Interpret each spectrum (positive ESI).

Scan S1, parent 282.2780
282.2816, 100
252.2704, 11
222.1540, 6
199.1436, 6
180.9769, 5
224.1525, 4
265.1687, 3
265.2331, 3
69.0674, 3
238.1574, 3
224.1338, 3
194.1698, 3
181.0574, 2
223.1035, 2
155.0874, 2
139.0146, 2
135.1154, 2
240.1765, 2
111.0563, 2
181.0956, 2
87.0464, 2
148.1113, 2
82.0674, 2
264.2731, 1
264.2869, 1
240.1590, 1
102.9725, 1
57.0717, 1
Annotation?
Tentative composition C18H36NO+. Retention 111 s.

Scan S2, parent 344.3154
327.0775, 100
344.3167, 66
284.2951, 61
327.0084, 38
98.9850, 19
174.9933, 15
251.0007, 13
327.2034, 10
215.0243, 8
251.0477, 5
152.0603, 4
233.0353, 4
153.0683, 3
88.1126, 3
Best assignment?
Likely formula C20H41NO3 ([M+H]+, ion C20H42NO3+). Much of the strong signal is not assigned to this ion. Retention 86 s.

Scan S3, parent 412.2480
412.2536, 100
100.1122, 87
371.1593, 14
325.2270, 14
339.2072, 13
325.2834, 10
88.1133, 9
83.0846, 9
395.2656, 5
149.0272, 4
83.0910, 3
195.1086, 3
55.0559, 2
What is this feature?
Small ions: 100.1122 C6H14N+, 88.1133 C5H14N+, 83.0846 C6H11+. Formula: undetermined. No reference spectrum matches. Retention 64 s.

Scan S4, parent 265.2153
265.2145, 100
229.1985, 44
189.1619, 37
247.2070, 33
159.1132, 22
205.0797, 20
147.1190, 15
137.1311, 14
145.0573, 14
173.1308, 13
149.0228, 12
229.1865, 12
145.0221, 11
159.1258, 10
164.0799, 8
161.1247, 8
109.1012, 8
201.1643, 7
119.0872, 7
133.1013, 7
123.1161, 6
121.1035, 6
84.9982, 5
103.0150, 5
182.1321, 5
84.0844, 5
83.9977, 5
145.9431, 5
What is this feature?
Composition C17H29O2+; not identified further. Retention 60 s.

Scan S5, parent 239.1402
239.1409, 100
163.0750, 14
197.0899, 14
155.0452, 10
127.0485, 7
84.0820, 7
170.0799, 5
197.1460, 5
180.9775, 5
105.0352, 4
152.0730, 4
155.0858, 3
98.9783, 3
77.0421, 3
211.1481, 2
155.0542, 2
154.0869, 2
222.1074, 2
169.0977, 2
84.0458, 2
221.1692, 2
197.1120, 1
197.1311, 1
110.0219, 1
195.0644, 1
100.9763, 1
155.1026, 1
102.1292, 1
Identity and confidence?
Small ions: 155.0452 C6H7N2O3+, 154.0869 C8H12NO2+, 84.0820 C5H10N+. Commonly read as 84.0820 (lysine or pipecolate immonium), though other structures fit. Formula: undetermined. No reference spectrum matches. Retention 81 s.

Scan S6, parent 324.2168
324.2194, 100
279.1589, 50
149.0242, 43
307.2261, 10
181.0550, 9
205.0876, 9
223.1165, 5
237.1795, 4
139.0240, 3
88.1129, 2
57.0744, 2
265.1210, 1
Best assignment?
Tentative composition C18H30NO4+. The call may need more than this one scan. Retention 66 s.
Annotated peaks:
149.0242 C8H5O3+
279.1589 C16H23O4+
324.2194 C18H30NO4+ (precursor)
Chance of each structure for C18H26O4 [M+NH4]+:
Dipentyl phthalate, CCCCCOC(=O)c1ccccc1C(=O)OCCCCC 0.28
not listed 0.72

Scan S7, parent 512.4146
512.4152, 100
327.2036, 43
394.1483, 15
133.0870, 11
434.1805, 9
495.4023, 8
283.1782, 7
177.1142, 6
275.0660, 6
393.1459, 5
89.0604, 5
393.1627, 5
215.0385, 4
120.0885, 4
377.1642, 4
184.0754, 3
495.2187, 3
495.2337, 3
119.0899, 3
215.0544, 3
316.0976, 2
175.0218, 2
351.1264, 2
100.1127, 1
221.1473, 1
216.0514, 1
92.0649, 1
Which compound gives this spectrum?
Likely formula C26H54O8 ([M+NH4]+, ion C26H58NO8+). Likely class: Organooxygen compounds. Retention 62 s.
Annotated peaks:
89.0604 C4H9O2+
133.0870 C6H13O3+
177.1142 C11H15NO+•
327.2036 C14H31O8+
512.4152 C26H58NO8+ (precursor)
Chance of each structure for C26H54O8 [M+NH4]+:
Dodecylheptaglycol, CCCCCCCCCCCCOCCOCCOCCOCCOCCOCCOCCO 0.38
CCCCCCCCCCC(C)OCCOCCOCCOCCOCCOCCOCCO (in silico) 0.05
not listed 0.57

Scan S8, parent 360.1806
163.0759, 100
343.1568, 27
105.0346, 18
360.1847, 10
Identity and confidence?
Tentatively Di(propylene glycol) dibenzoate, CC(COCC(C)OC(=O)c1ccccc1)OC(=O)c1ccccc1 or a related isomer (C20H22O5, [M+NH4]+). Retention 58 s.
Annotated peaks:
105.0346 C7H5O+
163.0759 C10H11O2+
343.1568 C20H23O5+
360.1847 C20H26NO5+ (precursor)
Chance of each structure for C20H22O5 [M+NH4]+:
Di(propylene glycol) dibenzoate, CC(COCC(C)OC(=O)c1ccccc1)OC(=O)c1ccccc1 0.40
3-(3-benzoyloxypropoxy)propyl benzoate, O=C(OCCCOCCCOC(=O)c1ccccc1)c1ccccc1 0.08
2-(2-benzoyloxypropoxy)propyl benzoate, CC(COC(=O)c1ccccc1)OCC(C)OC(=O)c1ccccc1 0.04
2-(1-benzoyloxypropan-2-yloxy)propyl benzoate, CC(COC(=O)c1ccccc1)OC(C)COC(=O)c1ccccc1 0.03
not listed 0.45

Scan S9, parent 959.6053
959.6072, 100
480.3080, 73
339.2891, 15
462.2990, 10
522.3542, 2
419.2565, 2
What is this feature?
Tentative composition C46H93N2O14P2+. Likely class: Glycerophospholipids. Retention 108 s.
Annotated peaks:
339.2891 C21H39O3+
480.3080 C23H47NO7P+
959.6072 C46H93N2O14P2+ (precursor)

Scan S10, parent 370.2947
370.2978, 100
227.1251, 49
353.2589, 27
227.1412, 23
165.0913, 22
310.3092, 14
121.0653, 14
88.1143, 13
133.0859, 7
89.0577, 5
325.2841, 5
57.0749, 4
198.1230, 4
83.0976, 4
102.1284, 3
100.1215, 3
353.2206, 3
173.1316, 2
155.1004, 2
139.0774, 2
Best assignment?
Tentative composition C21H40NO4+. Retention 96 s.

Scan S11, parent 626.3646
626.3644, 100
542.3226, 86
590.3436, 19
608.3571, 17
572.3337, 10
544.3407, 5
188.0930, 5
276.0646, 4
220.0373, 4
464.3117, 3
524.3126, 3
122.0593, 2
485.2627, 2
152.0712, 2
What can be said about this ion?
Mass differences fit H2O to 608.3571, 2 H2O to 590.3436, 3 H2O to 572.3337. Formula: undetermined. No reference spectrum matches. Retention 108 s.

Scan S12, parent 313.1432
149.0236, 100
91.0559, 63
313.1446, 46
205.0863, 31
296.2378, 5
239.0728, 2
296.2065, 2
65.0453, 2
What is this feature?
Tentative composition C19H21O4+. Another ion of the same compound would help confirm this. Retention 61 s.
Annotated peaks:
149.0236 C8H5O3+
205.0863 C12H13O3+
313.1446 C19H21O4+ (precursor)

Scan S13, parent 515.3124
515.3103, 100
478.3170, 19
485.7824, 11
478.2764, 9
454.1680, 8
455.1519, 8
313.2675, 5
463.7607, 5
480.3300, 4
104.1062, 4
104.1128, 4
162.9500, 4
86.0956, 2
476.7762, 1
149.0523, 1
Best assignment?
Small ions: 104.1062 C5H14NO+, 86.0956 C5H12N+. Commonly read as 104.1062 (choline), though other structures fit. Formula: undetermined. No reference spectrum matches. Retention 97 s.

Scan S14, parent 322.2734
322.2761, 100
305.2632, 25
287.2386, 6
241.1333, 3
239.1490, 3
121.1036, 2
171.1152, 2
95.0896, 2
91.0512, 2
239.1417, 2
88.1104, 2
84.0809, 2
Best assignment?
Composition C20H36NO2+; not identified further. Retention 106 s.

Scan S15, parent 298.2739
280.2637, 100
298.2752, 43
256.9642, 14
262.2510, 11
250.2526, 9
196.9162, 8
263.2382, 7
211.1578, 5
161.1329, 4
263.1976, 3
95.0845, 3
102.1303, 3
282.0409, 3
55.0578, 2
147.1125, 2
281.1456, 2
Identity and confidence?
Tentative composition C18H36NO2+. The call may need more than this one scan. Retention 81 s.
Annotated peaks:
161.1329 C12H17+
250.2526 C17H32N+
263.2382 C18H31O+
280.2637 C18H34NO+
298.2752 C18H36NO2+ (precursor)
Chance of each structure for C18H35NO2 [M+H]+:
8-(3-octylaziridin-2-yl)octanoic acid, CCCCCCCCC1NC1CCCCCCCC(=O)O 0.18
not listed 0.82

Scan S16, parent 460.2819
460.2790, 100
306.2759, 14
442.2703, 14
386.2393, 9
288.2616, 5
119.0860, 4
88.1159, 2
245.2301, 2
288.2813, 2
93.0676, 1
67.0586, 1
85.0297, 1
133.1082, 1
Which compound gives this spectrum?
Small ions: 119.0860 C9H11+, 85.0297 C4H5O2+. Formula: undetermined. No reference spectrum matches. Retention 74 s.

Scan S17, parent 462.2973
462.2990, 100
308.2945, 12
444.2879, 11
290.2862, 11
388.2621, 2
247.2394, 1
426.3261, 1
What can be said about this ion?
Mass differences fit H2O to 444.2879. Ranked ion formulas (unconfirmed): C30H40NO3+ (87% of fragment height); C25H40N3O5+ (94% of fragment height). If right, neutral C30H39NO3, [M+H]+. If C30H40NO3+: fragment formulas: 444.2879 C30H38NO2+, 388.2621 C27H34NO+. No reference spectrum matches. Retention 94 s.

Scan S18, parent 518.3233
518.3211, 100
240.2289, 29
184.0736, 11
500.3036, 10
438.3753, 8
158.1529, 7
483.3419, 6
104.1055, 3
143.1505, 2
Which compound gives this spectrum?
Composition C26H49NO7P+; not identified further. Retention 64 s.

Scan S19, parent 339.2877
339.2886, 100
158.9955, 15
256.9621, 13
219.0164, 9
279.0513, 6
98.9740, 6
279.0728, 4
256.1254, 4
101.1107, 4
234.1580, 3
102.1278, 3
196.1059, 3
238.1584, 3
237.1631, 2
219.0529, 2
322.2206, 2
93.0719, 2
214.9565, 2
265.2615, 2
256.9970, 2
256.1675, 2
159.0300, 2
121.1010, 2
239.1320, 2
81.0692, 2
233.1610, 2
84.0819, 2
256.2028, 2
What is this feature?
Small ions: 121.1010 C9H13+, 102.1278 C6H16N+, 84.0819 C5H10N+. Formula: undetermined. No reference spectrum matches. Retention 101 s.

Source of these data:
Organism or sample type: Mus musculus
Enos background: +/+
Material: sciatic nerve
Genotype: db/db
Health: diabetic
Project: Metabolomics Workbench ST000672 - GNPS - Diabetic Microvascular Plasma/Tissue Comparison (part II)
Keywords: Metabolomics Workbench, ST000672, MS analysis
